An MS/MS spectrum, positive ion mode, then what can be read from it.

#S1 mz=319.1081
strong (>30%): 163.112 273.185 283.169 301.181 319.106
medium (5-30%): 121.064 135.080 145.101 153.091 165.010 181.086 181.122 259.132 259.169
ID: Low-mass fragments fit 163.112 C11H15O+, 145.101 C11H13+, 135.080 C9H11O+, 121.064 C8H9O+. Observed at 12.8 min.

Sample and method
Source given for the study: environmental samples
Acquired on: LTQ Orbitrap Elite
Extract: solid phase extraction, PPL 200 mg
Material: bulk seawater dissolved organic matter
Study: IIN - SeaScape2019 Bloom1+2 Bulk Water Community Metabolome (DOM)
